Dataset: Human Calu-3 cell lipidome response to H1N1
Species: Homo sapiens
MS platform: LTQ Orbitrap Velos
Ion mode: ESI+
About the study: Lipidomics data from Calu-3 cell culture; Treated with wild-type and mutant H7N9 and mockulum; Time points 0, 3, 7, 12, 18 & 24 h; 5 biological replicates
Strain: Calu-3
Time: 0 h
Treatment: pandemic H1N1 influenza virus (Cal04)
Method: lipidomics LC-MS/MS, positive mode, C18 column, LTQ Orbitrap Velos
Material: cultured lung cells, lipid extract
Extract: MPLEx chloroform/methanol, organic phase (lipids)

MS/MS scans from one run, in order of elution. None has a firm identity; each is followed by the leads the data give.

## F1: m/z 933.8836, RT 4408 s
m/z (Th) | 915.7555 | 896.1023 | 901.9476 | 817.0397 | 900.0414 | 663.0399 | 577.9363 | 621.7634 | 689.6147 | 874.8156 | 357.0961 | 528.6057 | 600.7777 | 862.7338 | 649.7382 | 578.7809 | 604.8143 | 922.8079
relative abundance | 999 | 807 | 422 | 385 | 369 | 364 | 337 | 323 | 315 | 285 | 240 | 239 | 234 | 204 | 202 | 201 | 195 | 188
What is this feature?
Tentative composition C60H117O6+. This scan alone may not settle the call.

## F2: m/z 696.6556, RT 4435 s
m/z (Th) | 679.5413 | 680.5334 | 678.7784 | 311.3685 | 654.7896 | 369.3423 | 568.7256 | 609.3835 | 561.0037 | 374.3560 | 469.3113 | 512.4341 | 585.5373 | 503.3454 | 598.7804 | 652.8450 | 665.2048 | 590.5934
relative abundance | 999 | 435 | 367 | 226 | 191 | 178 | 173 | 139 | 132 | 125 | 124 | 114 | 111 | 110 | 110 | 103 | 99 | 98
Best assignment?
Reads as inorganic or metal-containing ion.

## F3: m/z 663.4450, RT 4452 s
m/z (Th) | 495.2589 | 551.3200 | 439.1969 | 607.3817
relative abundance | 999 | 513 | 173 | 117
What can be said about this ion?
Mass differences fit C4H8 to 607.3817. Tentative formulas, best first: C38H63O9+ (score 0.33, explains 92%).

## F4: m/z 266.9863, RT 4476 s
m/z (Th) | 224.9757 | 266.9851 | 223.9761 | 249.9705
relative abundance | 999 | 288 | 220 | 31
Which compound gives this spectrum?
Reads as inorganic or metal-containing ion.

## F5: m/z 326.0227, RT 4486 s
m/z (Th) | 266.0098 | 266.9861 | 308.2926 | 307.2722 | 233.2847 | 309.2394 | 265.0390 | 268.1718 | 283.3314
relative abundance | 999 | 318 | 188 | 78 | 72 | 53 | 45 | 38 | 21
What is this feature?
Reads as inorganic or metal-containing ion. This scan alone may not settle the call.

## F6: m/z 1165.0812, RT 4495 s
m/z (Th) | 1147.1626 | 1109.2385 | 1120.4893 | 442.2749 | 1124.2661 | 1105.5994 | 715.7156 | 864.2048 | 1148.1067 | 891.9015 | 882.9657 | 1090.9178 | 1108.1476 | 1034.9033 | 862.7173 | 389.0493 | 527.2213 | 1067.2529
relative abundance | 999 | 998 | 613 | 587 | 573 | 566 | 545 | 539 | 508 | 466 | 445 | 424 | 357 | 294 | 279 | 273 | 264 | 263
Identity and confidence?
Tentative composition C76H142NO6+. This scan alone may not settle the call.

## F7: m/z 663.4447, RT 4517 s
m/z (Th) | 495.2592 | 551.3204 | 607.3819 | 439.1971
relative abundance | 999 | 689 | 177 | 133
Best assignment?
Mass differences fit C4H8 to 607.3819. Tentative formulas, best first: C38H63O9+ (score 0.26, explains 88%).

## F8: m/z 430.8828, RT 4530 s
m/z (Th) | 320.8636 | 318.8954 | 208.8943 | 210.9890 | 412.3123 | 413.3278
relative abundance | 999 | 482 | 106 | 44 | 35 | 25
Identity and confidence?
Reads as inorganic or metal-containing ion.

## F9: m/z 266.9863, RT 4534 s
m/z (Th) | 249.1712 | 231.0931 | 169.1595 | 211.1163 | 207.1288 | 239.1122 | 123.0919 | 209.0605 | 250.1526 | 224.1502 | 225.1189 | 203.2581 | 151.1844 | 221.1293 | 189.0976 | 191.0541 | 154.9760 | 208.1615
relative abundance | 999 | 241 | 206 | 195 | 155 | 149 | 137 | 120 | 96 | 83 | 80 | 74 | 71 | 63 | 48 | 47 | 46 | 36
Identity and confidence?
Reads as inorganic or metal-containing ion. This scan alone may not settle the call.

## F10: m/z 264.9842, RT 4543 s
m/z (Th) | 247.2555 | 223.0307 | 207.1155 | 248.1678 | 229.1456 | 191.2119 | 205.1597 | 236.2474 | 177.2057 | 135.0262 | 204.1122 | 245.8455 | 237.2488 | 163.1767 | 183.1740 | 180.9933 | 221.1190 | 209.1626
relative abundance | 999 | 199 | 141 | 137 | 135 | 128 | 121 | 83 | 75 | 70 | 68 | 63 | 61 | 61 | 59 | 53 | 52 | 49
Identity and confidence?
Reads as inorganic or metal-containing ion. This scan alone may not settle the call.

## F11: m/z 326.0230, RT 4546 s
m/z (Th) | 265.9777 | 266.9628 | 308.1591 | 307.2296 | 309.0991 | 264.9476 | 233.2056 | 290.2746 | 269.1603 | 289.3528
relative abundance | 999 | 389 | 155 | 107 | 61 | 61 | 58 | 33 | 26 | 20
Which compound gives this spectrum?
Reads as inorganic or metal-containing ion. This scan alone may not settle the call.

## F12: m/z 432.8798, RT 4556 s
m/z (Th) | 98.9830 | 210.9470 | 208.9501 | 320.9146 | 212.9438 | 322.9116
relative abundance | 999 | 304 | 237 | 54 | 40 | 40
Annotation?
Reads as inorganic or metal-containing ion.

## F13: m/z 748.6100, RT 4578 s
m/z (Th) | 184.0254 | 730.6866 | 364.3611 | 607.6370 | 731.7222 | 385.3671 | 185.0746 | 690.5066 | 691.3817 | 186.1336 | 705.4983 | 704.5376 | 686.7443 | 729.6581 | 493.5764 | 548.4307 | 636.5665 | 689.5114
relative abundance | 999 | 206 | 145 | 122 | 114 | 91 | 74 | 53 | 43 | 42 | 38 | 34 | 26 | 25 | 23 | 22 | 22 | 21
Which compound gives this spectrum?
Tentative composition C45H82NO7+.

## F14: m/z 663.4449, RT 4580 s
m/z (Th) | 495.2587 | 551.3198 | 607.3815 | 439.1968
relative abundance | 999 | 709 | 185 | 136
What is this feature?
Mass differences fit C4H8 to 607.3815. Tentative formulas, best first: C38H63O9+ (score 0.26, explains 100%).

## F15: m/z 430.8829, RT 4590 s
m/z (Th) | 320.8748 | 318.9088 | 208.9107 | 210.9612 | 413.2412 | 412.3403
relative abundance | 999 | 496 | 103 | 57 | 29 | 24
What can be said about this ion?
Reads as inorganic or metal-containing ion.
